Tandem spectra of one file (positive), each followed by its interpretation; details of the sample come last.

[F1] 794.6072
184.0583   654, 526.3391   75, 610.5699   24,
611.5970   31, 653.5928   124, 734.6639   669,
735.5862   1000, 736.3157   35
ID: Best ion formula, uncertain: C46H85NO7P+. This scan alone may not settle the call. RT = 1295 s

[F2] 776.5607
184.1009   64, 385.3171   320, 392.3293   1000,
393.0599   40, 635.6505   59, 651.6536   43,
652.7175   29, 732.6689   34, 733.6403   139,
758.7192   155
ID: Ion formula C45H79NO7P+; adduct and structure open. Class: Glycerophospholipids. This scan alone may not settle the call. RT = 1299 s.
Annotated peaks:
- m/z 392.3293 C21H47NO3P+

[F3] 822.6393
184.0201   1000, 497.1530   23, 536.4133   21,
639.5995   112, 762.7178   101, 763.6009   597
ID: Best ion formula, uncertain: C48H89NO7P+. This scan alone may not settle the call. Much of the strong signal is not assigned to this ion. RT = 1300 s

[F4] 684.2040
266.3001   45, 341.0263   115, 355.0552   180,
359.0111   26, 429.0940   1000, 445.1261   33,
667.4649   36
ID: Reads as siloxane background ion. This scan alone may not settle the call. RT = 1306 s

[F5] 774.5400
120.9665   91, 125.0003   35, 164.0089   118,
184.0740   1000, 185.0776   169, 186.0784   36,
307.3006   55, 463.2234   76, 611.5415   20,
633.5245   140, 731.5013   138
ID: Best ion formula, uncertain: C43H78NNaO7P+. This scan alone may not settle the call. RT = 1313 s.
Annotated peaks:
- m/z 164.0089 C2H8NNaO4P+
- m/z 307.3006 C21H39O+
- m/z 463.2234 C23H37NaO6P+
- m/z 731.5013 C41H73NaO7P+ loss of C2H5N

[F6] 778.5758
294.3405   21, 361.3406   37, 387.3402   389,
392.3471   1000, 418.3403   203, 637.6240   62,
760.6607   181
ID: Ion formula C45H81NO7P+; adduct and structure open. This scan alone may not settle the call. RT = 1314 s

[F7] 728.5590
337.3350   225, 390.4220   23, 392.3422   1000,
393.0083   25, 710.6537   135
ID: Best ion formula, uncertain: C41H79NO7P+. Class: Glycerophospholipids. This scan alone may not settle the call. RT = 1323 s

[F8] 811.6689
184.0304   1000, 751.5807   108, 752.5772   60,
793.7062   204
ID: Best ion formula, uncertain: C47H92N2O6P+. This scan alone may not settle the call. RT = 1327 s

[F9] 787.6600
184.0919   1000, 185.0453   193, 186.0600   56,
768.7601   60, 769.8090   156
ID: Best ion formula, uncertain: C45H90N2O6P+. What was isolated is the M+2 isotope of that ion. RT = 1331 s

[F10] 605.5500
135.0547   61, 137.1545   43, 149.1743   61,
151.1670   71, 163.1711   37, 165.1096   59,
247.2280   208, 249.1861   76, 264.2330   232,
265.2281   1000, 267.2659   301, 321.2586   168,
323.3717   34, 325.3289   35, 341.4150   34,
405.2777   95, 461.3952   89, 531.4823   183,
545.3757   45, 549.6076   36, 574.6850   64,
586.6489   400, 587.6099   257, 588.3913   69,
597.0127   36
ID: Ion formula C39H73O4+; adduct and structure open. This scan alone may not settle the call. RT = 1341 s

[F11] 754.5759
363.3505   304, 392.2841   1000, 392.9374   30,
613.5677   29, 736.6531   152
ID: Best ion formula, uncertain: C43H81NO7P+. RT = 1344 s

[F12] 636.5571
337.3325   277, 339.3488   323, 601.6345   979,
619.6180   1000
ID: Reads as inorganic or metal-containing ion. RT = 1346 s

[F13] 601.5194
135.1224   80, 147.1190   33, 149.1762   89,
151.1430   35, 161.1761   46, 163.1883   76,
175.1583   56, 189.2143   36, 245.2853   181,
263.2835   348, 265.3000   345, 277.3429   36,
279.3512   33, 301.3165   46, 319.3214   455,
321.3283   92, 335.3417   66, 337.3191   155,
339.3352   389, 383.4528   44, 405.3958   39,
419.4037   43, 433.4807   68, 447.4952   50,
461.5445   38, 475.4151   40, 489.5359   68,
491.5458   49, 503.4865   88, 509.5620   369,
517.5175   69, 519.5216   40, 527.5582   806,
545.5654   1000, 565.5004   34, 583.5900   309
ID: Best ion formula, uncertain: C39H69O4+. This scan alone may not settle the call. Much of the strong signal is not assigned to this ion. RT = 1348 s

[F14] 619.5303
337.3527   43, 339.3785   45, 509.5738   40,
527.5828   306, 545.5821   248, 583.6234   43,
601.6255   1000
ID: Best ion formula, uncertain: C39H71O5+. Another ion of the same compound would help confirm this. Much of the strong signal is not assigned to this ion. RT = 1349 s

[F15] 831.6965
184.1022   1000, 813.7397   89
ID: Probably SM 42:1;O3, C47H95N2O7P, as [M+H]+. This scan alone may not settle the call. RT = 1350 s

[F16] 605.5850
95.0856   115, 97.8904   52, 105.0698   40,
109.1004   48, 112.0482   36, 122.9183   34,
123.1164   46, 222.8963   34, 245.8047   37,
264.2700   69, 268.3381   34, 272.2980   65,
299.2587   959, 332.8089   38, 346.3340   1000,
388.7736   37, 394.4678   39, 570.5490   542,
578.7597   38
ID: Reads as inorganic or metal-containing ion. This scan alone may not settle the call. RT = 1360 s

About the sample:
Organism: Homo sapiens
Mass spectrometer: LTQ Velos ETD
Preparation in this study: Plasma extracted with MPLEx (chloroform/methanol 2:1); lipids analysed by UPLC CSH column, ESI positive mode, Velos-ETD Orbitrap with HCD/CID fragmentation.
Method: LC-MS/MS lipidomics, positive mode
Material: blood plasma
Study: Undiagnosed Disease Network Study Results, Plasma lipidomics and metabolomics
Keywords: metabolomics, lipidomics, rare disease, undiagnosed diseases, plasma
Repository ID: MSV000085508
